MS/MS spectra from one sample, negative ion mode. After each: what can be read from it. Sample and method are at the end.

{"spectrum_id": "S1", "precursor_mz": 285.1707, "energy": 30, "msms": [[59.014, 100, "C2H3O2-"], [285.172, 50, "C15H25O5- precursor"], [87.009, 50, "C3H3O3-"], [267.197, 44]]}
ID: Tentative composition C15H25O5-. The spectrum may be mixed. tR 706 s.

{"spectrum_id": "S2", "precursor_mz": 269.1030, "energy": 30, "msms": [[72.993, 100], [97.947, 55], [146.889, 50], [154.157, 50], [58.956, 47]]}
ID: Tentative composition C13H17O6-. This scan alone may not settle the call. The spectrum may be mixed. tR 706 s.

{"spectrum_id": "S3", "precursor_mz": 341.1603, "energy": 30, "msms": [[59.014, 100, "C2H3O2-"], [87.009, 95, "C3H3O3-"], [127.041, 77, "C6H7O3-"]]}
ID: Tentative composition C17H25O7-. The spectrum may be mixed. tR 706 s.

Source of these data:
MS platform: Thermo Orbitrap ID-X Tribrid
Study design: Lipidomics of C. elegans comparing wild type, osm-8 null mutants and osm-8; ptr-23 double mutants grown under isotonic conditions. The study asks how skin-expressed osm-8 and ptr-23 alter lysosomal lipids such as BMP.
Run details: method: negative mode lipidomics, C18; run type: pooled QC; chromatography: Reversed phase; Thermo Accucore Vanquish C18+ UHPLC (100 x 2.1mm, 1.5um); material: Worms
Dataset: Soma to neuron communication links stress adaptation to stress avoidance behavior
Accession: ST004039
